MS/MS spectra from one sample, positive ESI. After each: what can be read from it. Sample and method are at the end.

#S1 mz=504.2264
120.0106[5] = C3H6NO2S+;
122.0264[9] = C3H8NO2S+;
128.8839[3];
165.0919[5];
169.0681[5] = C9H13OS+;
197.0630[100] = C10H13O2S+;
197.0836[6] = C7H17O4S+;
253.1264[17];
269.0843[31] = C13H17O4S+;
286.1113[27];
449.3401[4];
487.0136[4]
ID: Ion formula probably C23H38NO9S+. RT 11.2 min.

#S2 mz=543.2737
84.0441[4] = C4H6NO+;
121.0276[4] = C7H5O2+;
122.0263[19] = C3H8NO2S+;
130.0495[9] = C5H8NO3+;
133.1007[4];
149.0941[3];
188.0379[6] = C7H10NO3S+;
203.1458[3];
207.1377[4] = C13H19O2+;
210.2229[4];
229.1954[3];
234.0425[11] = C8H12NO5S+;
239.1783[4] = C18H23+;
247.2062[4];
251.0694[13];
257.1894[14] = C18H25O+;
275.2004[100] = C18H27O2+;
293.2104[13] = C18H29O3+
ID: Ion formula probably C26H43N2O8S+. RT 11.2 min.

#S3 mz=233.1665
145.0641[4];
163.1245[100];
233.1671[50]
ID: Ion formula probably C12H26O2P+. RT 11.2 min.

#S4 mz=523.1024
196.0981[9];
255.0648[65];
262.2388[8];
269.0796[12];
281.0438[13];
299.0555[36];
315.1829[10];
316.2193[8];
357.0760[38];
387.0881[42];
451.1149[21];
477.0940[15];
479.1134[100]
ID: Ion formula probably C30H19O9+. RT 11.2 min.

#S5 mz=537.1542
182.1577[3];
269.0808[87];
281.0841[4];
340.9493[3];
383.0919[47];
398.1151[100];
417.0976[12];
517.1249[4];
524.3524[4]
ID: The ion at 269.0808 would be the monomer if this is a proton-bound dimer. Ranked ion formulas (unconfirmed): C18H30N2NaO15+ (score 0.13, explains 86%). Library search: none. RT 11.3 min.

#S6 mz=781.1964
153.0182[100] = C7H5O4+;
179.0340[9] = C9H7O4+;
191.0343[13];
195.0296[3];
219.0291[4] = C11H7O5+;
315.0879[3];
341.1042[15];
367.0854[3];
441.3042[2];
449.1263[7];
493.1165[4];
517.1181[9] = C21H25O15+;
601.1387[28] = C25H29O17+
ID: Ion formula probably C38H37O18+. RT 11.3 min.

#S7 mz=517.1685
86.0402[4];
269.0809[12] = C16H13O4+;
269.1147[100] = C15H18NaO3+;
270.1495[4];
271.0438[4] = C11H11O8+;
452.9875[4];
461.4333[3]
ID: Ion formula probably C24H30NaO11+. RT 11.3 min.

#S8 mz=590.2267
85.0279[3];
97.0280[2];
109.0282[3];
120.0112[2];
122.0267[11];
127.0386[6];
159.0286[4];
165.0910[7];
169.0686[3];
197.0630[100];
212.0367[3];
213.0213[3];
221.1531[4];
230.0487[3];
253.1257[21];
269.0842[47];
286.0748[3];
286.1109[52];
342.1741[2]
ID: Low-mass fragments fit 165.0910 C10H13O2+, 127.0386 C6H7O3+. No formula scored well. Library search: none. RT 11.3 min.

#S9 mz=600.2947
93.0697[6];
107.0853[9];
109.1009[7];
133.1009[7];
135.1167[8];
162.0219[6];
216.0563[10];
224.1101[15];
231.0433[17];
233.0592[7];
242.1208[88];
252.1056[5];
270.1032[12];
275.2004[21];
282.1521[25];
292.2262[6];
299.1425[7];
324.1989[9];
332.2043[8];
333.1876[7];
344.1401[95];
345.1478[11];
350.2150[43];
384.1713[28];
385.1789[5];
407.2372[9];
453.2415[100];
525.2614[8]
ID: Low-mass fragments fit 135.1167 C10H15+, 133.1009 C10H13+, 109.1009 C8H13+, 107.0853 C8H11+, 93.0697 C7H9+. No formula scored well. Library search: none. RT 11.4 min.

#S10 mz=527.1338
121.0280[100] = C7H5O2+;
255.0650[60] = C15H11O4+;
281.0805[49] = C17H13O4+;
401.0982[4];
407.1111[5] = C23H19O7+
ID: Ion formula probably C30H23O9+. RT 11.4 min.

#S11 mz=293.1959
101.0593[100] = C5H9O2+;
121.0279[7] = C7H5O2+;
161.9229[5];
225.2756[5]
ID: C14H29O6+; most likely C14H28O6 as [M+H]+. No structure assigned. RT 11.5 min.

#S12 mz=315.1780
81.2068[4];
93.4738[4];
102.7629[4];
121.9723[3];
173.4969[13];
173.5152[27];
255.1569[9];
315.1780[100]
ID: Ion formula probably C14H28NaO6+. A better scan would help confirm this. RT 11.5 min.

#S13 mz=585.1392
121.0279[100] = C7H5O2+;
195.1828[6];
327.0848[6] = C18H15O6+;
419.1137[11];
438.0670[6];
447.1076[49];
567.1284[17] = C32H23O10+ (loss of H2O)
ID: Ion formula probably C32H25O11+. RT 11.5 min.

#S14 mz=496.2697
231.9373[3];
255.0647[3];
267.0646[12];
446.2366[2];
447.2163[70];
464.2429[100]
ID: Neutral losses: CH4O to 464.2429. Ranked ion formulas (unconfirmed): C29H38NO6+ (score 0.89, explains 84%). Under C29H38NO6+: fragments: 464.2429 C28H34NO5+, 447.2163 C28H31O5+, 267.0646 C16H11O4+. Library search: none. RT 11.5 min.

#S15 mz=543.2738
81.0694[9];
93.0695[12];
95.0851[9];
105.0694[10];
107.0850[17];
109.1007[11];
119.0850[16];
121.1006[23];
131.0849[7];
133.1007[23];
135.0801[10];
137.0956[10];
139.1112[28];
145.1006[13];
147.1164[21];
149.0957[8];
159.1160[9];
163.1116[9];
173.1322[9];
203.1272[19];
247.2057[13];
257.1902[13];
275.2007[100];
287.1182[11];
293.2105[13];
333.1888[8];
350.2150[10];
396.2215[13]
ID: Low-mass fragments fit 173.1322 C13H17+, 163.1116 C11H15O+, 159.1160 C12H15+, 149.0957 C10H13O+, 147.1164 C11H15+, 145.1006 C11H13+, 139.1112 C9H15O+, 137.0956 C9H13O+, 135.0801 C9H11O+, 133.1007 C10H13+, 131.0849 C10H11+, 121.1006 C9H13+, 119.0850 C9H11+, 109.1007 C8H13+, 107.0850 C8H11+, 105.0694 C8H9+, 95.0851 C7H11+, 93.0695 C7H9+, 81.0694 C6H9+. No formula scored well. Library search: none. RT 11.5 min.

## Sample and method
Organism: Sorghum bicolor
Instrument: Orbitrap Fusion
Study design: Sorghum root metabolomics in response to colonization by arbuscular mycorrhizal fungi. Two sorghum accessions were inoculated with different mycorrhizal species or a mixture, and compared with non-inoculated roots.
Sample: method: HSS T3 reversed-phase LC, positive ESI, Orbitrap Fusion; strain: accession PI56; material: root
Title: Sorghum Root Metabolomics
